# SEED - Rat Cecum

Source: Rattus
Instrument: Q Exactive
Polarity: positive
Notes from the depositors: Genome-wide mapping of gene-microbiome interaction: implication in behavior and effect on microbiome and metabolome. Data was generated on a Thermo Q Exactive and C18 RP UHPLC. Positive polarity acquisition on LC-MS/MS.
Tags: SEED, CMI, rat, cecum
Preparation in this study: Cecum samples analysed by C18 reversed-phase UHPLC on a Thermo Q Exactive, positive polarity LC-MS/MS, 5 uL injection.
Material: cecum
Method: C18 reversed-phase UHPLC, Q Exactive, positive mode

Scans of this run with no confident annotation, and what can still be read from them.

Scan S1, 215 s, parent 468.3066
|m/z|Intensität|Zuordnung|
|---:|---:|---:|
|156.0768|100.0|C6H10N3O2+|
|110.0711|97.9|C5H8N3+|
|468.3084|37.6|precursor|
|344.1745|5.0||
|413.2076|4.3||
-> Ion formula probably C24H42N3O6+. Class: Carboxylic acids and derivatives.

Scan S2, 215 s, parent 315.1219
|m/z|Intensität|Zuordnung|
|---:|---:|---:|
|133.0643|100.0|C9H9O+ (C9H10O4 lost)|
|107.0491|35.0|C7H7O+|
|149.0596|30.5|C9H9O2+ (C9H10O3 lost)|
|297.1110|24.4|C18H17O4+ (H2O lost)|
|279.1016|10.1|C18H15O3+ (2 H2O lost)|
|123.0439|10.0|C7H7O2+ (C11H12O3 lost)|
|155.0340|7.9|C7H7O4+ (C11H12O lost)|
|134.0682|7.5||
|145.0640|6.4|C10H9O+ (C8H10O4 lost)|
|297.0784|5.8||
|297.2183|5.8||
|203.0700|5.3|C12H11O3+ (C6H8O2 lost)|
|221.9571|5.1||
|105.0692|5.0|C8H9+|
|223.0600|5.0|C11H11O5+ (C7H8 lost)|
|128.0704|4.7||
|261.7584|4.4||
-> Tentatively 6-Hydroxyenterolactone, O=C1OCC(Cc2cccc(O)c2)C1Cc1cc(O)ccc1O or a related isomer (C18H18O5, [M+H]+). Class: Furanoid lignans.
Candidates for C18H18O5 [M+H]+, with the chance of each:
5-Hydroxyenterolactone, O=C1OCC(Cc2cccc(O)c2)C1Cc1cc(O)cc(O)c1, p=26%
4'-Hydroxyenterolactone, O=C1OCC(Cc2ccc(O)c(O)c2)C1Cc1cccc(O)c1, p=10%
4-Hydroxyenterolactone, O=C1OCC(Cc2cccc(O)c2)C1Cc1ccc(O)c(O)c1, p=8%
6'-Hydroxyenterolactone, O=C1OCC(Cc2cc(O)ccc2O)C1Cc1cccc(O)c1, p=4%
6-Hydroxyenterolactone, O=C1OCC(Cc2cccc(O)c2)C1Cc1cc(O)ccc1O, p=4%
not listed, p=48%

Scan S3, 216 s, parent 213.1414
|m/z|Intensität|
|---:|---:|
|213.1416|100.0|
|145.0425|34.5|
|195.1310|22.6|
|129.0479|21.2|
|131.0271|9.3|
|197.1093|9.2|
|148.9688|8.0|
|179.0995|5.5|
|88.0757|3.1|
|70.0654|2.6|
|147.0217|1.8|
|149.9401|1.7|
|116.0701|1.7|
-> Reads as inorganic or metal-containing ion. This scan alone may not settle the call.

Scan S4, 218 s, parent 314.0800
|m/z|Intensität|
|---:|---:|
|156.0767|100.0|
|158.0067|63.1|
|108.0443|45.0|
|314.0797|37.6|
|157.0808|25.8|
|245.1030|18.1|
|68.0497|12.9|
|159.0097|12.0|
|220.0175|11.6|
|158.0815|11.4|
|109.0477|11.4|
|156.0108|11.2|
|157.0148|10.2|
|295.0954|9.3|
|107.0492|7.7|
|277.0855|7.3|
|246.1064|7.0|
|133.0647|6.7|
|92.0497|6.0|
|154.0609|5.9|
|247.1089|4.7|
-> Small ions: 156.0767 C6H10N3O2+, 154.0609 C6H8N3O2+, 108.0443 C6H6NO+, 107.0492 C7H7O+, 92.0497 C6H6N+, 68.0497 C4H6N+. Formula: undetermined. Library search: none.

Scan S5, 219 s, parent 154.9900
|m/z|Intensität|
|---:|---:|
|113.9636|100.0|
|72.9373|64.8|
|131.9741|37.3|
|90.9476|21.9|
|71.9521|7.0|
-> Reads as inorganic or metal-containing ion.

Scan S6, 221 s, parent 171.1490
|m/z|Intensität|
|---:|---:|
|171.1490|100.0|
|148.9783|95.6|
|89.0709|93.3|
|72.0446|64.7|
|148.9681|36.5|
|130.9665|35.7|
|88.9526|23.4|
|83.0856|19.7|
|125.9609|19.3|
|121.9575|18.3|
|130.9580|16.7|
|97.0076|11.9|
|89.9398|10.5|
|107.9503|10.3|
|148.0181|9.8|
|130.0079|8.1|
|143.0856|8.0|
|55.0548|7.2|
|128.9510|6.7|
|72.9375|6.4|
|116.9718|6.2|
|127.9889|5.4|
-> C9H19N2O+; most likely C9H18N2O as [M+H]+. No structure assigned.

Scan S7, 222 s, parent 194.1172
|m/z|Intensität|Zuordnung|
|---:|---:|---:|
|194.1173|100.0|precursor|
|135.0438|53.7|C8H7O2+ (C3H9N lost)|
|58.0656|16.3|C3H8N+ (C8H8O2 lost)|
|130.9890|5.1||
|71.9521|4.6||
-> C11H16NO2+; most likely C11H16NO2 as [M]+. No structure assigned.
Candidates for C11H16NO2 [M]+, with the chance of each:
(4-carboxyphenyl)methyl-trimethylazanium, C[N+](C)(C)Cc1ccc(C(=O)O)cc1, p=48%
(3-carboxyphenyl)methyl-trimethylazanium, C[N+](C)(C)Cc1cccc(C(=O)O)c1, p=3%
not listed, p=49%

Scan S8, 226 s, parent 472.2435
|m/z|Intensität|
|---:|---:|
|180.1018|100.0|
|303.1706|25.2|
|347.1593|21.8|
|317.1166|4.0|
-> Formula candidates: C25H34N3O6+ (73% of fragment height). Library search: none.

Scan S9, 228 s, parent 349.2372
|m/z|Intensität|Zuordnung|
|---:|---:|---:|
|349.2381|100.0|precursor|
|331.2303|54.5||
|313.2158|46.1|C21H29O2+ (2 H2O lost)|
|147.1167|37.4|C11H15+|
|295.2049|33.7|C21H27O+ (3 H2O lost)|
|105.0697|31.4|C8H9+|
|145.1010|28.3|C11H13+|
|107.0857|24.2|C8H11+|
|133.1011|16.7|C10H13+|
|93.0701|14.3|C7H9+|
|135.1162|13.7|C10H15+|
|81.0701|13.6|C6H9+|
|171.1171|13.3|C13H15+ (C8H18O4 lost)|
|121.1006|12.2|C9H13+|
|319.2271|11.7|C20H31O3+ (CH2O lost)|
|271.2050|11.3|C19H27O+ (C2H6O3 lost)|
|119.0858|11.2|C9H11+|
|269.1887|11.1||
|159.1164|10.9|C12H15+ (C9H18O4 lost)|
|283.2050|10.2|C20H27O+ (CH6O3 lost)|
|163.1113|10.1|C11H15O+ (C10H18O3 lost)|
|95.0854|9.6|C7H11+|
-> Composition C21H33O4+; not identified further.

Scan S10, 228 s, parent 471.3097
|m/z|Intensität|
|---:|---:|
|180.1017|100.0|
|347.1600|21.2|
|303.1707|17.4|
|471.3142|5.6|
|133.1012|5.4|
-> Ion formula probably C29H43O5+. This ion alone may not settle the call. Some main peaks are unassigned, so the spectrum may be mixed.

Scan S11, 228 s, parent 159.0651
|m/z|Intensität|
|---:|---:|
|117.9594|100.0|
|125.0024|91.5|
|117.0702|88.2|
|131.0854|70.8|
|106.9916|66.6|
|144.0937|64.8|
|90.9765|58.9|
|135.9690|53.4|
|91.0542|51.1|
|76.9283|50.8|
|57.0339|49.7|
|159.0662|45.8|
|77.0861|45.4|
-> Reads as inorganic or metal-containing ion. This scan alone may not settle the call.

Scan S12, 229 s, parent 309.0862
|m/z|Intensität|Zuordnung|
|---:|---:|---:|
|263.0813|100.0|C16H11N2O2+ (CH2O2 lost)|
|309.0860|99.0|precursor|
|281.0917|47.2|C16H13N2O3+ (CO lost)|
|264.0855|11.4||
|206.0834|5.1||
-> Likely Flazin, O=C(O)c1cc2c([nH]c3ccccc32)c(-c2ccc(CO)o2)n1 (C17H12N2O4, [M+H]+).
Candidates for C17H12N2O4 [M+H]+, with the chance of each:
Flazin, O=C(O)c1cc2c([nH]c3ccccc32)c(-c2ccc(CO)o2)n1, p=75%
not listed, p=25%

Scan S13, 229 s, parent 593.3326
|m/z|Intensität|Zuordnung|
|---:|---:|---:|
|344.1723|100.0|C19H24N2O4+•|
|343.1651|48.5|C19H23N2O4+|
|345.1783|21.9||
|468.2491|13.8|C26H34N3O5+ (C7H11NO lost)|
|593.3324|13.0|precursor|
|285.1584|8.3||
|469.2557|6.4||
-> C33H45N4O6+; most likely C33H44N4O6 as [M+H]+. No structure assigned. Class: Tetrapyrroles and derivatives.
Candidates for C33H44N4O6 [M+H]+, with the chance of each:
CCC1=C(C)C(Cc2[nH]c(C=C3N=C(CC4NC(=O)C(C)C4CC)C(C)=C3CCC(=O)O)c(CCC(=O)O)c2C)NC1=O (in silico), p=16%
not listed, p=84%

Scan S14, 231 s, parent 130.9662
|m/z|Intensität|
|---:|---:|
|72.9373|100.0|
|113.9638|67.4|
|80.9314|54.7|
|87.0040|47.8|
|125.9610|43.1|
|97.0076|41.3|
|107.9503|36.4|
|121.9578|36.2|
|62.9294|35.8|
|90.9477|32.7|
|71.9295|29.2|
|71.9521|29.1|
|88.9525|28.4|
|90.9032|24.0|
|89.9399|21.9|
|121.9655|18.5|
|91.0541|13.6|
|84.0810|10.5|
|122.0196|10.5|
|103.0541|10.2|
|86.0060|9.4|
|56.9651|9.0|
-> Reads as inorganic or metal-containing ion.

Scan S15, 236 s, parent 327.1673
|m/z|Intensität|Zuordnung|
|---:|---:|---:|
|327.1674|100.0|precursor|
|202.0836|50.2|C10H13NNaO2+ (C7H11NO lost)|
|308.2578|3.2||
|95.0863|2.7|C7H11+|
|82.0653|2.5|C5H8N+|
-> C17H24N2NaO3+; most likely C17H24N2O3 as [M+Na]+. No structure assigned. This scan alone may not settle the call.

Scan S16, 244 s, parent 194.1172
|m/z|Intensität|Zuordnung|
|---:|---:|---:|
|194.1172|100.0|precursor|
|135.0439|59.6|C8H7O2+ (C3H9N lost)|
|58.0656|17.1|C3H8N+ (C8H8O2 lost)|
|71.9521|7.4||
|130.9889|2.4||
-> [M]+ of C11H16NO2; best candidate, uncertain: (4-carboxyphenyl)methyl-trimethylazanium, C[N+](C)(C)Cc1ccc(C(=O)O)cc1.
Candidates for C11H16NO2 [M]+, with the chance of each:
(4-carboxyphenyl)methyl-trimethylazanium, C[N+](C)(C)Cc1ccc(C(=O)O)cc1, p=57%
(3-carboxyphenyl)methyl-trimethylazanium, C[N+](C)(C)Cc1cccc(C(=O)O)c1, p=6%
not listed, p=37%

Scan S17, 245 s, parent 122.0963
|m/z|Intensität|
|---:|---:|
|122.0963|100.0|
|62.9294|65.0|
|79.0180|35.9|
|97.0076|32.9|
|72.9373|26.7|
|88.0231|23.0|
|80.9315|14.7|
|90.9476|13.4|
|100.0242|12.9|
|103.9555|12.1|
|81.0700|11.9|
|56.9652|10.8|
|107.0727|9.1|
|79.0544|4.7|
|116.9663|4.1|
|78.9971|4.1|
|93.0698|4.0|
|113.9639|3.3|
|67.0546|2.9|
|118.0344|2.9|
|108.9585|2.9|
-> Composition C8H12N+; not identified further. This scan alone may not settle the call.

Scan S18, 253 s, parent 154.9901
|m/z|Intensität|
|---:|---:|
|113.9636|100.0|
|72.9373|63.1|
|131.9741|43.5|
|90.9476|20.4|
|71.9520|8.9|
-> Reads as inorganic or metal-containing ion.

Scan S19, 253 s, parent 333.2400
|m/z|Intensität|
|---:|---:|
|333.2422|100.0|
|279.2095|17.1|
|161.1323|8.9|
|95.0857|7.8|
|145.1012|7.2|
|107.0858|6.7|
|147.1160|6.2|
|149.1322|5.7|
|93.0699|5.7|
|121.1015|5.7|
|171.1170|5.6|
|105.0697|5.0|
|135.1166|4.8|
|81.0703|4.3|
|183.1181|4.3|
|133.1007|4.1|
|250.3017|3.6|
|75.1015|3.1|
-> Precursor loses 3 H2O to 279.2095. Small ions: 149.1322 C11H17+, 135.1166 C10H15+, 133.1007 C10H13+, 121.1015 C9H13+, 107.0858 C8H11+, 105.0697 C8H9+, 95.0857 C7H11+, 93.0699 C7H9+, 81.0703 C6H9+. Formula: undetermined. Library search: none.

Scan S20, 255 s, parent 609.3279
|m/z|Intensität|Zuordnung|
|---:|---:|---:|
|180.1018|100.0|C10H14NO2+|
|303.1707|36.6|C17H23N2O3+|
|124.0756|10.2|C7H10NO+|
-> C33H45N4O7+; most likely C33H44N4O7 as [M+H]+. No structure assigned. Class: Tetrapyrroles and derivatives.
Candidates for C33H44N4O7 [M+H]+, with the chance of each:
CCC1=C(C)C(Cc2[nH]c(Cc3[nH]c(CC4NC(=O)C(C)=C4CCO)c(C)c3CCC(=O)O)c(CCC(=O)O)c2C)NC1=O, p=30%
CC=C1C(=O)NC(Cc2[nH]c(Cc3[nH]c(=CC4NC(=O)C(C)C4CC)c(=CO)c3CCC(=O)O)c(CCC(=O)O)c2C)C1C, p=4%
CCC1C(=O)NC(Cc2[nH]c(Cc3[nH]c(C=C4NC(=O)C(C)C4CC)c(C)c3CCC(=O)O)c(CCC(=O)O)c2C)C1=CO, p=4%
not listed, p=62%

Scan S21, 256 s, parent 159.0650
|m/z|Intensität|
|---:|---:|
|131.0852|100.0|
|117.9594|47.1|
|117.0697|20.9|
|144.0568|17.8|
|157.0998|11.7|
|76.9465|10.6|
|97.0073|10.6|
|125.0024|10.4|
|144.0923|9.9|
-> Ion formula probably C7H11O4+. This scan alone may not settle the call.

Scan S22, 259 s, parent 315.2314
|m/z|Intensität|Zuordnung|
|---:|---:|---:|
|315.2319|100.0|precursor|
|297.2203|30.2|C21H29O+ (H2O lost)|
|159.1168|13.7|C12H15+ (C9H16O2 lost)|
|81.0699|8.4|C6H9+|
|121.1012|8.1|C9H13+ (C12H18O2 lost)|
|255.1735|7.7|C18H23O+ (C3H8O lost)|
|107.0854|7.5|C8H11+|
|147.1161|7.0|C11H15+ (C10H16O2 lost)|
|255.2119|7.0||
|105.0702|6.7|C8H9+|
|145.1020|6.7|C11H13+ (C10H18O2 lost)|
|296.0058|6.7||
|269.7169|6.5||
|173.1323|6.4|C13H17+ (C8H14O2 lost)|
|285.3374|6.3||
|127.1336|6.2||
|126.0192|6.1||
|151.9869|6.0||
|185.1331|6.0|C14H17+ (C7H14O2 lost)|
|153.0434|5.2||
-> Composition C21H31O2+; not identified further.
Candidates, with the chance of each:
17alpha-hydroxypregnenolone, CC(=O)C1(O)CCC2C3CC=C4CC(O)CCC4(C)C3CCC21C as [M+H-H2O]+, p=30%
16-Dehydropregnenolone, CC(=O)C1=CCC2C3CC=C4CC(O)CCC4(C)C3CCC12C as [M+H]+, p=24%
CC1(C)C(=O)CCC2(C)C3CCC4(C)C(=O)C=CC4C3CCC12 as [M+H]+, p=4%
not listed, p=42%
